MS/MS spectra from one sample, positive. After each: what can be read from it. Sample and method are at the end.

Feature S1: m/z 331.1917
- 147.079 <4.4>
- 163.072 <2.8>
- 173.065 <1.9>
- 177.132 <3.6>
- 187.076 <4.8> C12H11O2+
- 188.081 <5.6>
- 199.106 <2.4>
- 201.132 <2.6>
- 203.108 <25.3> C13H15O2+
- 204.109 <2.8>
- 215.107 <6.0> C14H15O2+
- 225.104 <1.9>
- 225.135 <2.0>
- 229.126 <6.4>
- 231.033 <1.9>
- 231.057 <1.8>
- 242.136 <2.9>
- 243.145 <4.5>
- 251.127 <3.1> C14H19O4+
- 258.179 <1.9>
- 262.124 <2.5>
- 285.187 <4.4> C19H25O2+
- 287.198 <2.3>
- 292.916 <1.9>
- 311.293 <2.5>
- 315.185 <2.5>
- 318.130 <2.1>
- 331.192 <100.0> C20H27O4+ (precursor)
-> C20H27O4+; most likely C20H26O4 as [M+H]+. No structure assigned. Estimated probability 0.81. Retention 325 s.

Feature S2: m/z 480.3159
- 75.025 <21.5> C3H7S+
- 92.053 <29.3> C3H10NS+
- 171.124 <7.8>
- 173.133 <7.3> C13H17+
- 199.150 <10.3> C15H19+
- 209.133 <10.0> C16H17+
- 227.146 <18.7> C13H23OS+
- 243.142 <7.2> C13H23O2S+
- 245.155 <8.1> C16H21O2+
- 317.179 <14.0> C16H29O4S+
- 317.224 <22.4> C24H29+
- 335.186 <35.6>
- 335.237 <27.3> C24H31O+
- 336.196 <14.9>
- 336.249 <7.5>
- 337.253 <10.0> C24H33O+
- 353.199 <35.0>
- 353.247 <13.9> C24H33O2+
- 426.290 <12.1>
- 434.336 <7.4>
- 444.293 <20.9> C27H42NO2S+
- 446.312 <28.4>
- 447.313 <8.2>
- 462.303 <78.5> C27H44NO3S+
- 463.307 <17.3>
- 464.319 <46.1>
- 478.311 <10.5>
- 480.315 <100.0> C27H46NO4S+ (precursor)
-> [M+H]+ of C27H45NO4S; a weak lead is CSCCNC(=O)CCC(C)C1CCC2C3C(=O)CC4CC(O)CCC4(C)C3CC(O)C12C or something close to it. Class: Steroids and steroid derivatives. Estimated probability 0.51. Retention 331 s.
Structure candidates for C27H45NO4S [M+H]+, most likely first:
  CSCCNC(=O)CCC(C)C1CCC2C3C(=O)CC4CC(O)CCC4(C)C3CC(O)C12C, p=42%
  none of these, p=58%

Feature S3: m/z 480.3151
- 75.025 <15.8>
- 92.051 <9.2> C6H6N+
- 121.101 <5.8> C9H13+
- 157.102 <5.8> C12H13+
- 197.131 <5.6>
- 199.150 <7.6>
- 209.136 <7.1> C13H21S+
- 227.144 <8.5> C16H19O+
- 229.167 <5.0>
- 317.182 <4.9>
- 317.224 <7.9> C24H29+
- 335.190 <29.4>
- 335.238 <21.7> C24H31O+
- 336.242 <8.8>
- 353.200 <31.3>
- 353.245 <23.9>
- 354.199 <4.9>
- 376.219 <5.4>
- 426.284 <22.0> C27H40NOS+
- 428.288 <6.5>
- 444.295 <31.2> C27H42NO2S+
- 445.300 <10.3>
- 446.301 <9.7>
- 462.304 <83.5> C27H44NO3S+
- 463.307 <16.2>
- 464.318 <20.7>
- 478.284 <5.7>
- 480.314 <100.0> C27H46NO4S+ (precursor)
-> [M+H]+ of C27H45NO4S; a weak lead is CSCCNC(=O)CCC(C)C1CCC2C3C(=O)CC4CC(O)CCC4(C)C3CC(O)C12C or something close to it. Class: Steroids and steroid derivatives. Estimated probability 0.51. Retention 328 s.
Structure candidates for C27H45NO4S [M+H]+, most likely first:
  CSCCNC(=O)CCC(C)C1CCC2C3C(=O)CC4CC(O)CCC4(C)C3CC(O)C12C, p=42%
  none of these, p=58%

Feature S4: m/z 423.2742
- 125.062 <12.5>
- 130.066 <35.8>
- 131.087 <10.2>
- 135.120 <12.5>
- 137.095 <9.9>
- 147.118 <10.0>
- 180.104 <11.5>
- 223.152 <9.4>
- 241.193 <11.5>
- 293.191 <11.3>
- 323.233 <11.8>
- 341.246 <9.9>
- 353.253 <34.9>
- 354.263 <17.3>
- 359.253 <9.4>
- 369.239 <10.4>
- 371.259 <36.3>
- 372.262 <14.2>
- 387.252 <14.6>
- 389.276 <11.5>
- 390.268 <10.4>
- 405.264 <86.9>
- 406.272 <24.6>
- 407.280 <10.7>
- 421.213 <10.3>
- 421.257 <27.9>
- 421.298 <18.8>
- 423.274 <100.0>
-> Best ion formula, uncertain: C24H39O6+. A better scan would help confirm this. Retention 329 s.

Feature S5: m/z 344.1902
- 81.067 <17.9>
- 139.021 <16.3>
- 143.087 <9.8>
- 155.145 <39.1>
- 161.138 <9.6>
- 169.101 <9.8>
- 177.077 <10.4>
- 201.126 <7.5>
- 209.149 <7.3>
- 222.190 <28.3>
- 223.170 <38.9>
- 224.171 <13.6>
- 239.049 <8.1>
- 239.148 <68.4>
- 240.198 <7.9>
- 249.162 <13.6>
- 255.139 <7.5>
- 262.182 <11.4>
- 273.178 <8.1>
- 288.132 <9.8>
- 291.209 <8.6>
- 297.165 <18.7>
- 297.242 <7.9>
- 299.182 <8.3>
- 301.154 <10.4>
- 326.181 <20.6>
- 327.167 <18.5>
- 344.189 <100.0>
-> Best ion formula, uncertain: C17H30NO4S+. A better scan would help confirm this. Retention 328 s.

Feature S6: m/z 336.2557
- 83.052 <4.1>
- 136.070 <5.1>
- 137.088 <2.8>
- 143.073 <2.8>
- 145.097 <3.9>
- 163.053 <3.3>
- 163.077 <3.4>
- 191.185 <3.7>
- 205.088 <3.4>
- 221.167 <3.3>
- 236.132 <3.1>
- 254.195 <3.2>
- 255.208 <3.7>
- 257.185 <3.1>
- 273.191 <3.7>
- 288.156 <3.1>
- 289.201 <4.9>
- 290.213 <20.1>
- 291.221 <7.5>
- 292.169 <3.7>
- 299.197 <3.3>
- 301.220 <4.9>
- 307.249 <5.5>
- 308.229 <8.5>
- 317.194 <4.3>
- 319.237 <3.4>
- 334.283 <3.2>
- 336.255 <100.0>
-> Best ion formula, uncertain: C20H34NO3+. Retention 326 s.

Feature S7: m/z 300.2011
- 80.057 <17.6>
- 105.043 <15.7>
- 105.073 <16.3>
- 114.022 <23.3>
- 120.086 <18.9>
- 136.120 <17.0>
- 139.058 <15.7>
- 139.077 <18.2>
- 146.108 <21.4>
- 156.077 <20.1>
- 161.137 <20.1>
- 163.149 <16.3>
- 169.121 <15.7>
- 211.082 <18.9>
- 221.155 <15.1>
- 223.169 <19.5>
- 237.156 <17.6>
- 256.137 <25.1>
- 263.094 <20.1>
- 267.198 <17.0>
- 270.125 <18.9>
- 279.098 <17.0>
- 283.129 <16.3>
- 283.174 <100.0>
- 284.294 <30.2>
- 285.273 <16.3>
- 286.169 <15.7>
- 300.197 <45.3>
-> Best ion formula, uncertain: C16H30NO2S+. A better scan would help confirm this. Retention 330 s.

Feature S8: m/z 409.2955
- 121.102 <6.2> C9H13+
- 133.101 <5.5> C10H13+
- 147.118 <7.4> C11H15+
- 157.101 <4.9> C12H13+
- 159.118 <17.1> C12H15+
- 161.135 <11.1>
- 162.138 <4.6>
- 173.133 <5.4> C13H17+
- 199.150 <5.0> C15H19+
- 213.165 <6.0> C16H21+
- 215.180 <5.5> C16H23+
- 223.150 <5.0> C17H19+
- 241.196 <5.1>
- 245.154 <5.8>
- 335.237 <7.7>
- 337.251 <11.9> C24H33O+
- 353.247 <24.1>
- 354.252 <5.5>
- 355.265 <97.4> C24H35O2+
- 356.267 <19.4>
- 371.259 <32.3>
- 372.268 <5.6>
- 373.275 <100.0> C24H37O3+
- 374.280 <16.9>
- 389.270 <14.3>
- 390.274 <6.8>
- 391.283 <11.4> C24H39O4+
- 407.288 <8.0>
-> Likely Muricholic acid, CC(CCC(=O)O)C1CCC2C3C(O)C(O)C4CC(O)CCC4(C)C3CCC12C or a close isomer (C24H40O5, [M+H]+). Class: Steroids and steroid derivatives. Estimated probability 0.80. Retention 326 s.
Structure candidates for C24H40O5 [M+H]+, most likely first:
  Muricholic acid, CC(CCC(=O)O)C1CCC2C3C(O)C(O)C4CC(O)CCC4(C)C3CCC12C, p=18%
  3alpha,11beta,12beta-Trihydroxy-5beta-cholan-24-oic Acid, CC(CCC(=O)O)C1CCC2C3CCC4CC(O)CCC4(C)C3C(O)C(O)C12C, p=4%
  3beta,5alpha,6beta-Trihydroxycholan-24-oic Acid, CC(CCC(=O)O)C1CCC2C3CC(O)C4(O)CC(O)CCC4(C)C3CCC12C, p=3%
  none of these, p=75%

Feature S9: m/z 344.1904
- 81.068 <4.6>
- 85.103 <4.8> C6H13+
- 121.099 <8.5>
- 122.026 <16.2>
- 137.133 <8.6> C10H17+
- 139.021 <5.3> C7H7OS+
- 155.143 <25.0> C10H19O+
- 161.141 <4.8>
- 171.122 <7.8> C10H19S+
- 183.117 <5.1> C14H15+
- 222.185 <37.6> C14H24NO+
- 223.172 <32.8> C14H23O2+
- 235.146 <4.9>
- 239.146 <66.3> C14H23OS+
- 240.149 <15.2>
- 240.194 <14.0>
- 258.152 <9.9> C13H24NO2S+
- 263.156 <4.8>
- 280.176 <12.6> C16H26NOS+
- 284.169 <5.8> C15H26NO2S+
- 308.159 <6.2>
- 309.157 <6.0>
- 325.199 <7.2>
- 326.146 <6.3>
- 326.178 <29.6> C17H28NO3S+
- 327.162 <12.9> C17H27O4S+
- 328.156 <5.3>
- 344.189 <100.0> C17H30NO4S+ (precursor)
-> C17H30NO4S+; most likely C17H29NO4S as [M+H]+. No structure assigned. Estimated probability 0.77. Retention 326 s.

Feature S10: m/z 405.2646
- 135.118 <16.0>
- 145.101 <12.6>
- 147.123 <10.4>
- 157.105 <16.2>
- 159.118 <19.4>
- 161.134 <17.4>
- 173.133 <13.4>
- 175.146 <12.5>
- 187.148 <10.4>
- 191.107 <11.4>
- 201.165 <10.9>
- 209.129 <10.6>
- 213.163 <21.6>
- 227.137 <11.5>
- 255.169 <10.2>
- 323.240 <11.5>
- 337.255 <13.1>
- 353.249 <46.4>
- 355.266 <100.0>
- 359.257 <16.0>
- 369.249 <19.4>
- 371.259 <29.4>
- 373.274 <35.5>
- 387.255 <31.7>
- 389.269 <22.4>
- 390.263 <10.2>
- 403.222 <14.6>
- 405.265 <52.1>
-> The ion is C24H37O5+. Retention 328 s.

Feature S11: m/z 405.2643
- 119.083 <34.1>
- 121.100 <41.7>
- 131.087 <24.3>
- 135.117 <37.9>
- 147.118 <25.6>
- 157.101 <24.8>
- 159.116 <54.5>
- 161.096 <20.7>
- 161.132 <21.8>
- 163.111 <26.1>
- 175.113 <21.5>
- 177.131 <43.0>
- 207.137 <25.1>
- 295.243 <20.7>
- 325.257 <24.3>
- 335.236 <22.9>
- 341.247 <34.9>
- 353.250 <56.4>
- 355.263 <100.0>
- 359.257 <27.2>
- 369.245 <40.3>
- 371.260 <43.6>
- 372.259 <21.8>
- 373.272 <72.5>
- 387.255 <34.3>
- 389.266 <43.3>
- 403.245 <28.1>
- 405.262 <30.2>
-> The ion is C24H37O5+. Retention 329 s.

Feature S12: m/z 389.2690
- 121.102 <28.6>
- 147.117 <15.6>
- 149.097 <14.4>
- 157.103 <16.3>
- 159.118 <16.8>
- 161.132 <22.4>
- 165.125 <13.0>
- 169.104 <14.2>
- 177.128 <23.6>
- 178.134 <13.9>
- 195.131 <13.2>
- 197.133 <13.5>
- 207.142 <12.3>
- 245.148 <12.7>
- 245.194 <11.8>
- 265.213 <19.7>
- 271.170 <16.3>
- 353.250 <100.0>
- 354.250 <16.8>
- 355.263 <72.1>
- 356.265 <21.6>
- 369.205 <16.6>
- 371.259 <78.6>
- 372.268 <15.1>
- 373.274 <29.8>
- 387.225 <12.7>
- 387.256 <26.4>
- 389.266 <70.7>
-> The ion is C24H37O4+. Retention 329 s.

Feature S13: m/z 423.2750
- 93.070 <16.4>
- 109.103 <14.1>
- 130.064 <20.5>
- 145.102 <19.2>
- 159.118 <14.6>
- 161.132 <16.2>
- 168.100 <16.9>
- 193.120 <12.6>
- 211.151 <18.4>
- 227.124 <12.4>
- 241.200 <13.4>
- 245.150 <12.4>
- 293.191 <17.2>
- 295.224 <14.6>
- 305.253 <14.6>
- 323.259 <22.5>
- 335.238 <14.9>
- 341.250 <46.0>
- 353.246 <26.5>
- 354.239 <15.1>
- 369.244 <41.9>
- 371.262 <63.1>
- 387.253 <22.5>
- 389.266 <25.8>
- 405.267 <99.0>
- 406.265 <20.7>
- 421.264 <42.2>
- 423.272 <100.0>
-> Best ion formula, uncertain: C24H39O6+. Retention 330 s.

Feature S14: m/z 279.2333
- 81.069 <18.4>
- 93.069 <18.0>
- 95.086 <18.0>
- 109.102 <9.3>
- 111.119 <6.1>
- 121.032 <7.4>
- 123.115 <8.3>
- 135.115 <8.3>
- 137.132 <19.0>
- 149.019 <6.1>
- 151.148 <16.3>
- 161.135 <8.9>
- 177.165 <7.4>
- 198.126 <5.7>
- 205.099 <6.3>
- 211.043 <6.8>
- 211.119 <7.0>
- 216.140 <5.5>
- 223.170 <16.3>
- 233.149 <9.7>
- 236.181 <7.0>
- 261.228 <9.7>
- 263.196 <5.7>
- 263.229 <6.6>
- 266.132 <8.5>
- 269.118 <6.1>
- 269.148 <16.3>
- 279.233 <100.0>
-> The ion is C18H31O2+. Retention 329 s.

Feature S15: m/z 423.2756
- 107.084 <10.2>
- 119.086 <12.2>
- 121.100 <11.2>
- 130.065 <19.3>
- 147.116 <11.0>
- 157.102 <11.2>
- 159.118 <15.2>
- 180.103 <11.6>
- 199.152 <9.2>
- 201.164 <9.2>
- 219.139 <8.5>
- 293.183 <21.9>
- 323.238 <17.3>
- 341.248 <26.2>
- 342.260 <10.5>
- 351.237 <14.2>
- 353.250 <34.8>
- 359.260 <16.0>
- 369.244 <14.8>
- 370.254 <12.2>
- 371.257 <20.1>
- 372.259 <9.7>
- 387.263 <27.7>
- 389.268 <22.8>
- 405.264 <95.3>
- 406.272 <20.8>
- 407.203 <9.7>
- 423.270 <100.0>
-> Mass differences fit H2O to 405.264, 3 H2O to 369.244, CH2O2 + H2O to 359.260. Low-mass fragments fit 159.118 C12H15+, 157.102 C12H13+, 130.065 C9H8N+, 119.086 C9H11+. Retention 328 s.

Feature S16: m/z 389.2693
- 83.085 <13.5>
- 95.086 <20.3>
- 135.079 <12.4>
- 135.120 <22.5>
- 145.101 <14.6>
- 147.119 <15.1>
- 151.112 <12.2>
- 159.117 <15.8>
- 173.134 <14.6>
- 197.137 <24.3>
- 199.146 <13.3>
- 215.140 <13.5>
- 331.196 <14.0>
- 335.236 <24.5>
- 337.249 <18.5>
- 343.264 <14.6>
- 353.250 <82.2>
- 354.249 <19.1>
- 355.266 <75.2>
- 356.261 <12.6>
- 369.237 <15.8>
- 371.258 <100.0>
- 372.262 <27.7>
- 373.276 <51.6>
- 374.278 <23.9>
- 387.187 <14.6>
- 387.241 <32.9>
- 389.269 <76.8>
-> The ion is C24H37O4+. Retention 325 s.

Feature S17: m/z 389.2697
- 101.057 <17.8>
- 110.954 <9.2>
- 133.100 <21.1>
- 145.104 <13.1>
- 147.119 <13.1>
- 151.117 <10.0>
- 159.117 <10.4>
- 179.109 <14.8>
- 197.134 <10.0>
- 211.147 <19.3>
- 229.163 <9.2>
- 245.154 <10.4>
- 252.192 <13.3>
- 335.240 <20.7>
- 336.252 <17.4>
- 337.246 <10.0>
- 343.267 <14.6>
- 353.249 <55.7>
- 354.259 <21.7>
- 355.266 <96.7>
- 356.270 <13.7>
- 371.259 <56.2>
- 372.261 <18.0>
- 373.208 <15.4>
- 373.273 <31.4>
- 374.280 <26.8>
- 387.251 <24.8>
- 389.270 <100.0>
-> The ion is C24H37O4+. Retention 329 s.

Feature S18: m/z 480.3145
- 75.024 <11.8>
- 92.052 <10.2> C3H10NS+
- 174.097 <5.4>
- 199.148 <5.6> C15H19+
- 209.132 <11.0> C16H17+
- 227.145 <14.8> C16H19O+
- 243.139 <6.6> C16H19O2+
- 253.159 <5.8> C18H21O+
- 293.231 <5.1> C19H33S+
- 307.246 <6.4> C20H35S+
- 317.181 <5.2>
- 317.226 <8.9> C24H29+
- 318.187 <7.0>
- 318.228 <5.1> C20H32NS+
- 335.193 <12.7>
- 335.239 <35.8>
- 336.242 <6.0>
- 353.202 <12.4>
- 353.247 <14.2> C24H33O2+
- 426.281 <16.0>
- 427.288 <5.4> C24H43O4S+
- 444.294 <31.3> C27H42NO2S+
- 445.296 <5.8>
- 446.319 <8.3>
- 462.303 <100.0> C27H44NO3S+
- 463.306 <24.9>
- 464.306 <6.9>
- 480.313 <91.3> C27H46NO4S+ (precursor)
-> Best ion formula, uncertain: C27H46NO4S+. A better scan would help confirm this. Estimated probability 0.80. Retention 326 s.
Structure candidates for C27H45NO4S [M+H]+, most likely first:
  CSCCNC(=O)CCC(C)C1CCC2C3C(=O)CC4CC(O)CCC4(C)C3CC(O)C12C, p=28%
  none of these, p=72%

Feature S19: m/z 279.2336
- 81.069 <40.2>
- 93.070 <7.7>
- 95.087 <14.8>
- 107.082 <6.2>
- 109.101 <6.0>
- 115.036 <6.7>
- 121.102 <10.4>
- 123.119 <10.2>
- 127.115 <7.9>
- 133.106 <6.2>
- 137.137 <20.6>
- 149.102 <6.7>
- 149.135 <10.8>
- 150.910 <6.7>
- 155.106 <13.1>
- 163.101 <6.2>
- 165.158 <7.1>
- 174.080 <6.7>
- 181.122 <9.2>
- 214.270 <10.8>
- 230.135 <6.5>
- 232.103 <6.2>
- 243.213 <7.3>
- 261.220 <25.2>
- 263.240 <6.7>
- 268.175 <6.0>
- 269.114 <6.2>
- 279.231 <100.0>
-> Best ion formula, uncertain: C18H31O2+. Retention 330 s.

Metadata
Species: Mus musculus
Mass spectrometer: maXis
Treatment: high-fat diet
Time: 6 months
Genotype: Cd8a knockout
Material: feces
Method: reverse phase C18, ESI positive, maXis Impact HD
Extract: ethanol-water (9:1)
Antibiotics: none
Strain: C57Bl/6
Health: NASH, obesity, CD8KO
Data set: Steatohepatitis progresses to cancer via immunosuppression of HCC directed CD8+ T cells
